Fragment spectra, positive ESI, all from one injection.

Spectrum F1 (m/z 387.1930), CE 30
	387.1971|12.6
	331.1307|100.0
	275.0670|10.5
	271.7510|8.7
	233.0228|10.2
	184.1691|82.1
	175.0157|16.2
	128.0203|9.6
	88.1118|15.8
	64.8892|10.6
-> Mass differences fit C4H8 to 331.1307. Small ions: 88.1118 C5H14N+. The spectrum may be mixed. Elutes at 85 s.

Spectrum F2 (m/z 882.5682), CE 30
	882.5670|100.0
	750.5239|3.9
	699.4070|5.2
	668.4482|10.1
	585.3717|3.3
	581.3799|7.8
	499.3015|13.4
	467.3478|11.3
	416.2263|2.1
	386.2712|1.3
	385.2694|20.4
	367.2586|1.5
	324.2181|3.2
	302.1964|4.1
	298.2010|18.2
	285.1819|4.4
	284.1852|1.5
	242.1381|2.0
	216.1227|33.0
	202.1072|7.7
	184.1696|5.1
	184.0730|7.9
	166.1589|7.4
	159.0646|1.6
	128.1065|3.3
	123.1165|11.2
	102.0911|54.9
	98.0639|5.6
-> Small ions: 166.1589 C11H20N+, 128.1065 C7H14NO+, 123.1165 C9H15+, 102.0911 C5H12NO+. Elutes at 85 s.

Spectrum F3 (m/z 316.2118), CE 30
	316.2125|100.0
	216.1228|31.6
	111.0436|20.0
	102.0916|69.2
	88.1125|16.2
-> Ion formula probably C16H30NO5+. (p = 0.88). Elutes at 85 s.
Candidates for C16H29NO5 [M+H]+, with the chance of each: COC(=O)CCC(=O)OCCN1C(C)(C)CC(O)CC1(C)C, p=0.26; none of these, p=0.74
Annotated peaks: 316.2125: C16H30NO5+ (precursor); 216.1228: C10H18NO4+; 111.0436: C6H7O2+; 102.0916: C5H12NO+; 88.1125: C5H14N+

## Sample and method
Instrument: Thermo Orbitrap ID-X Tribrid
Method: positive mode lipidomics, C18
Run type: pooled QC
Sample: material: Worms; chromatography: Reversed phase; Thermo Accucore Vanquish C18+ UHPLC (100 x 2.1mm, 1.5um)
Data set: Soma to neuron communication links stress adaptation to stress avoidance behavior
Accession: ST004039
